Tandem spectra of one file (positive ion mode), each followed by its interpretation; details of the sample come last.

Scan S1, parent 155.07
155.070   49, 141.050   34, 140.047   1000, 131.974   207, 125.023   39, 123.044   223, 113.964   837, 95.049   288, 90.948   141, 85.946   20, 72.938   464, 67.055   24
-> By mass alone: 123.044 C7H7O2+, 95.049 C6H7O+. tR 1.6 min.

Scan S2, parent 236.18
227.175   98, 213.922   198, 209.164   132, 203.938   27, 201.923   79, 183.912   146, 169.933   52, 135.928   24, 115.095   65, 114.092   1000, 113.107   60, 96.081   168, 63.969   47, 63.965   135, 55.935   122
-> No confident match or formula. tR 1.7 min.

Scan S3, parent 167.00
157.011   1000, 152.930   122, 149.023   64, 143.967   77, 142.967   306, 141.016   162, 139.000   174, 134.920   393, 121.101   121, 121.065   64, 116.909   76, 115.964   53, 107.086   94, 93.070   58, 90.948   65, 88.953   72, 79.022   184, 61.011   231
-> No annotation. tR 1.5 min.

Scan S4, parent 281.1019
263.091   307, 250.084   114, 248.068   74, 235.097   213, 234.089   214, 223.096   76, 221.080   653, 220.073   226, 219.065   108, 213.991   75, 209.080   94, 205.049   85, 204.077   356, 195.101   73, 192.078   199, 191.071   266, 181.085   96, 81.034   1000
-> By mass alone: 81.034 C5H5O+. tR 1.5 min.

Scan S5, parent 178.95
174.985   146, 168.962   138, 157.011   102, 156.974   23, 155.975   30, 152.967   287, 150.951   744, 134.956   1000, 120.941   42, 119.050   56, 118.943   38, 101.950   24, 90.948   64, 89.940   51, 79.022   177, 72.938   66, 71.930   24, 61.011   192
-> Likely inorganic or metal-containing ion. Confidence 0.80. tR 1.5 min.

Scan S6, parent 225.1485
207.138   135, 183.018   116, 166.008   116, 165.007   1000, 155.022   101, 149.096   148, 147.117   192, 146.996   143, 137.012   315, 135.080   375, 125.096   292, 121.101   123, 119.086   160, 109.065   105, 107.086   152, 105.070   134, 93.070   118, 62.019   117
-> By mass alone: 149.096 C10H13O+, 147.117 C11H15+, 135.080 C9H11O+, 125.096 C8H13O+, 121.101 C9H13+, 119.086 C9H11+, 109.065 C7H9O+, 107.086 C8H11+, 105.070 C8H9+, 93.070 C7H9+. tR 1.6 min.

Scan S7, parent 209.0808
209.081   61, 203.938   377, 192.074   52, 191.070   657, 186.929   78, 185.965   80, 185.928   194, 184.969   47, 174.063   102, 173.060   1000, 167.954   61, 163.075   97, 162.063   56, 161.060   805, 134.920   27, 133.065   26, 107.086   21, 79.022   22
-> Unassigned. tR 1.7 min.

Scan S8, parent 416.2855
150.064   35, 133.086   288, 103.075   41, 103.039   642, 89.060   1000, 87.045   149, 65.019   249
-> By mass alone: 133.086 C6H13O3+, 103.039 C4H7O3+, 89.060 C4H9O2+, 87.045 C4H7O2+. Possible markers: 133.086 (polyethylene glycol unit), 89.060 (polyethylene glycol unit). tR 1.6 min.

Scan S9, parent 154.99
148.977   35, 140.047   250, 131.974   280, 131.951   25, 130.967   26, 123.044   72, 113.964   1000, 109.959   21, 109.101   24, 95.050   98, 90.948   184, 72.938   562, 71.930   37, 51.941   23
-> Likely inorganic or metal-containing ion. Confidence 0.80. tR 1.6 min.

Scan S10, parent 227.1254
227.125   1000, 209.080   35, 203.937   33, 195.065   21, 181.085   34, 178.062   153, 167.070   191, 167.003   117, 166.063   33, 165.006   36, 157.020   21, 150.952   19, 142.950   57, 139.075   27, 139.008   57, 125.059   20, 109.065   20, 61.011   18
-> Unknown. tR 1.5 min.

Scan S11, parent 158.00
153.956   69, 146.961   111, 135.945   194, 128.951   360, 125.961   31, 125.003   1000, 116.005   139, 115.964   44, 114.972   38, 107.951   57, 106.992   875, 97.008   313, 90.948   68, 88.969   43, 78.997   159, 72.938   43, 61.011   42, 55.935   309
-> Likely inorganic or metal-containing ion. Confidence 0.80. tR 1.6 min.

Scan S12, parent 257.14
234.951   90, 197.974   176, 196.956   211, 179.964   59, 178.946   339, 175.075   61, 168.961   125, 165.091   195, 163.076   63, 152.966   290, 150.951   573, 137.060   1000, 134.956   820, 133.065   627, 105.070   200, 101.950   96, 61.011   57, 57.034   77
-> By mass alone: 105.070 C8H9+, 57.034 C3H5O+. tR 1.6 min.

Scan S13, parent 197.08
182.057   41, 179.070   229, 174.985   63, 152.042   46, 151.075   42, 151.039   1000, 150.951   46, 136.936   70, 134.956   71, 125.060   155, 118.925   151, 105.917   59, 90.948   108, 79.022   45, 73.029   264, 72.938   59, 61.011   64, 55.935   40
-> By mass alone: 125.060 C7H9O2+, 73.029 C3H5O2+. tR 1.5 min.

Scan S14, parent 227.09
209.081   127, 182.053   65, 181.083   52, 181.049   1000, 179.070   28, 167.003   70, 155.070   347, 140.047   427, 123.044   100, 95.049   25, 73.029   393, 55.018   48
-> By mass alone: 123.044 C7H7O2+, 73.029 C3H5O2+. tR 1.6 min.

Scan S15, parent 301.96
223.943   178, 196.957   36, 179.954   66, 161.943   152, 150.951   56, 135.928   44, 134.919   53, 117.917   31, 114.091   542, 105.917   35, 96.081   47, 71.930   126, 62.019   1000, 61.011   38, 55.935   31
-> Likely inorganic or metal-containing ion. This scan alone may not settle the call. Confidence 0.78. tR 1.7 min.

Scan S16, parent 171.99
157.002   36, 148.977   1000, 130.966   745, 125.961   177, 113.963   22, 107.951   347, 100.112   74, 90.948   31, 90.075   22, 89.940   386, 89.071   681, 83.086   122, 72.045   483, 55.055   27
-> Likely inorganic or metal-containing ion. Confidence 0.80. tR 1.4 min.

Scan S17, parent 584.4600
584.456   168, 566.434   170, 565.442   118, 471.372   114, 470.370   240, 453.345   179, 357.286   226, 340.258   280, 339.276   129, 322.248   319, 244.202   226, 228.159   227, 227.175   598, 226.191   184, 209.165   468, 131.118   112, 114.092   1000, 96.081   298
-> Tentative composition C30H59N6O5+. What was isolated is the M+1 isotope of that ion. Confidence 0.56. tR 1.6 min.

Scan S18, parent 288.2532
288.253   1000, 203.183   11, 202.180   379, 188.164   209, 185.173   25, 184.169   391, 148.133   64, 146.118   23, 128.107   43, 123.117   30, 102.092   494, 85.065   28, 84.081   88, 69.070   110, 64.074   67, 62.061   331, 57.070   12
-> By mass alone: 148.133 C7H18NO2+, 102.092 C5H12NO+, 85.065 C5H9O+, 84.081 C5H10N+, 69.070 C5H9+, 62.061 C2H8NO+. Possible markers: 84.081 (lysine or pipecolate immonium). tR 1.5 min.

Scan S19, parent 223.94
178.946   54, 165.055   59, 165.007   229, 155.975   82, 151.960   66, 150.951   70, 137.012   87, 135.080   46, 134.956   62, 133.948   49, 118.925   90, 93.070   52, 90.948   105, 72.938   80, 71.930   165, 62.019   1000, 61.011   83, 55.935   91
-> Likely inorganic or metal-containing ion. This scan alone may not settle the call. Confidence 0.78. tR 1.6 min.

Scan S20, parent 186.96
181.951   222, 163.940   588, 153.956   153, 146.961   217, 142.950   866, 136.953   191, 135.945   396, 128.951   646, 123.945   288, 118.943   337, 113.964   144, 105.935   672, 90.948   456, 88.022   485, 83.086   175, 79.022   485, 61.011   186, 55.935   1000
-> Likely inorganic or metal-containing ion. Confidence 0.80. tR 1.7 min.

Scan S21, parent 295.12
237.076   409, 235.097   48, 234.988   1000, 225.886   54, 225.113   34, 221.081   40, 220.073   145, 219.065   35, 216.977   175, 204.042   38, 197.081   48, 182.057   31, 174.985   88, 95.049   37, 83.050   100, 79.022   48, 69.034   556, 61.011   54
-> By mass alone: 83.050 C5H7O+, 69.034 C4H5O+. tR 1.6 min.

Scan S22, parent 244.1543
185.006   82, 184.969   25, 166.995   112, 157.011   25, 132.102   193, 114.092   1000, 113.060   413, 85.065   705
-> By mass alone: 132.102 C6H14NO2+, 114.092 C6H12NO+, 113.060 C6H9O2+, 85.065 C5H9O+. tR 1.6 min.

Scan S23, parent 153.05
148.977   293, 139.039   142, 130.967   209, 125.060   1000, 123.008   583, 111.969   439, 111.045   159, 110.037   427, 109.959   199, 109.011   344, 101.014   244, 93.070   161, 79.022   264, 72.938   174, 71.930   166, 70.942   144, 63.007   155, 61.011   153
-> By mass alone: 93.070 C7H9+. tR 1.5 min.

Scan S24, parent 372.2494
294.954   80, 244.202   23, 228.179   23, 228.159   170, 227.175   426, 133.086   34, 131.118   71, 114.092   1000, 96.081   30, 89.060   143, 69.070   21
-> By mass alone: 131.118 C6H15N2O+, 114.092 C6H12NO+, 89.060 C4H9O2+. tR 1.6 min.

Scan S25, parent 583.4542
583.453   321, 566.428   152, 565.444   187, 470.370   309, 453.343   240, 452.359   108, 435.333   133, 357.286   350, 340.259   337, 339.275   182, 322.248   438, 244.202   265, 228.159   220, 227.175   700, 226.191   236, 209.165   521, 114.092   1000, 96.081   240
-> By mass alone: 114.092 C6H12NO+, 96.081 C6H10N+. tR 1.6 min.

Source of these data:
Source: Euphorbiaceae
Acquired on: Q-Exactive Plus
Study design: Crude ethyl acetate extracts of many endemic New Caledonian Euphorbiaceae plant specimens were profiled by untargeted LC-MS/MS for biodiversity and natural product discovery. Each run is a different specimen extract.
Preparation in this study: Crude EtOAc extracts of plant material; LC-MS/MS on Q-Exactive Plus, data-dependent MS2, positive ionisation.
Setting: New Caledonia
Material: plant crude extract
Extract: ethyl acetate
Method: Q-Exactive Plus, ddMS2, positive mode
Project: New Caledonian Euphorbiaceae part2
